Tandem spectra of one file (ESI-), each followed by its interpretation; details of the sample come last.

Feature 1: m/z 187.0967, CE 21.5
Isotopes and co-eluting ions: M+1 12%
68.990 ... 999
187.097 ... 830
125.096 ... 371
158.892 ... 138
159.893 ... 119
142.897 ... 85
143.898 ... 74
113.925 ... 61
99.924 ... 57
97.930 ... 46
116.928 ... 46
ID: Reads as inorganic or metal-containing ion. This scan alone may not settle the call. Estimated probability 0.78. RT 556 s.

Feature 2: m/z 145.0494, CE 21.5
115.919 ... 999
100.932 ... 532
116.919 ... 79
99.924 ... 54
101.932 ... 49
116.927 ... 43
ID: Reads as inorganic or metal-containing ion. Estimated probability 0.80. The spectrum may be mixed. RT 556 s.

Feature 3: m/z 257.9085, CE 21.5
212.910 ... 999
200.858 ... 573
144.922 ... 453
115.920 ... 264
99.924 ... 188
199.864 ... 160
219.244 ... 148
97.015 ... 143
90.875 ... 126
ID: Reads as inorganic or metal-containing ion. Estimated probability 0.80. RT 558 s.

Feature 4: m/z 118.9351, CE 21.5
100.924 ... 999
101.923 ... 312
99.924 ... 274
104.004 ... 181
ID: Reads as inorganic or metal-containing ion. This scan alone may not settle the call. Estimated probability 0.78. The spectrum may be mixed. RT 557 s.

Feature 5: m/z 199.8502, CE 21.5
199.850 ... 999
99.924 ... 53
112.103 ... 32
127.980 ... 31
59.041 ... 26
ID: Reads as inorganic or metal-containing ion. This scan alone may not settle the call. Estimated probability 0.78. RT 557 s.

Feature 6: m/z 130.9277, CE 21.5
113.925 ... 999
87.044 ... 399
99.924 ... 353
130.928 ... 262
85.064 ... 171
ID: Reads as inorganic or metal-containing ion. Estimated probability 0.80. RT 556 s.

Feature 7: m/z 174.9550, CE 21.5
146.960 ... 999 <C3ClN2O3- (loss of CO)>
174.955 ... 233 <precursor>
ID: Best ion formula, uncertain: C4ClN2O4-. Estimated probability 0.60. RT 554 s.
Structure candidates for C4HClN2O4 [M-H]-, most likely first: 1-chloro-1,3-diazinane-2,4,5,6-tetrone, O=C1NC(=O)N(Cl)C(=O)C1=O (0.28); other (0.72)

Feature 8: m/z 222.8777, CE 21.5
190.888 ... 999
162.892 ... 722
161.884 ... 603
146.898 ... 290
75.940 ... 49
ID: Reads as inorganic or metal-containing ion. Estimated probability 0.80. RT 557 s.

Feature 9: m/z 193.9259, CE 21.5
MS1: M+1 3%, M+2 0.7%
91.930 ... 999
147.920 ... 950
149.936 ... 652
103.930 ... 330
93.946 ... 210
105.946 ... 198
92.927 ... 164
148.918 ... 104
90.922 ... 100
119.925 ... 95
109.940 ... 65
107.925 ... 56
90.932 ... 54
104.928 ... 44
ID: Reads as inorganic or metal-containing ion. Estimated probability 0.80. RT 558 s.

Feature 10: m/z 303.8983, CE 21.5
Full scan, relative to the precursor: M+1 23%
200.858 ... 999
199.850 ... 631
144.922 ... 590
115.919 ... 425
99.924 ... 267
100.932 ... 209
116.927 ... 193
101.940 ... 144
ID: Reads as inorganic or metal-containing ion. Estimated probability 0.80. RT 557 s.

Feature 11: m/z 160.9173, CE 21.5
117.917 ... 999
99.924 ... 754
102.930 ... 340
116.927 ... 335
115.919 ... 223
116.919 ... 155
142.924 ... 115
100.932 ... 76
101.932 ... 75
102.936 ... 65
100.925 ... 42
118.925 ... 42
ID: Reads as inorganic or metal-containing ion. Estimated probability 0.80. The spectrum may be mixed. RT 558 s.

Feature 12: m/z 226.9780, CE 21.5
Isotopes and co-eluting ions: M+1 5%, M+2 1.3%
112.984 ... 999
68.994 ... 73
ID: Reads as inorganic or metal-containing ion. This scan alone may not settle the call. Estimated probability 0.78. RT 559 s.

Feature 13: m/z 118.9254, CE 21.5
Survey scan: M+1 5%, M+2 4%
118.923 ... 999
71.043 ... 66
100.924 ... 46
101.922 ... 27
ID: Reads as inorganic or metal-containing ion. This scan alone may not settle the call. Estimated probability 0.78. RT 558 s.

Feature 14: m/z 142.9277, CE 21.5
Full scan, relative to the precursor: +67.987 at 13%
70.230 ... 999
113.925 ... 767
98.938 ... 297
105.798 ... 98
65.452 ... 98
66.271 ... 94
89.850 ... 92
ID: Reads as inorganic or metal-containing ion. This scan alone may not settle the call. Estimated probability 0.78. RT 560 s.

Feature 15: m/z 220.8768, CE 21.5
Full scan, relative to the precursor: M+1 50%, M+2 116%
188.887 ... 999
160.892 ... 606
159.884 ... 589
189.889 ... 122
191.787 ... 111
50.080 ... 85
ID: Reads as inorganic or metal-containing ion. Estimated probability 0.80. RT 553 s.

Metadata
Organism or sample type: Solanum lycopersicum
Acquired on: Thermo Q Exactive Plus Orbitrap
Treatment: hypoxia (48 h waterlogging)
Extract: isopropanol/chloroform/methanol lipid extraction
Strain: Moneymaker
Method: C30 reversed phase, negative mode
Material: roots
Run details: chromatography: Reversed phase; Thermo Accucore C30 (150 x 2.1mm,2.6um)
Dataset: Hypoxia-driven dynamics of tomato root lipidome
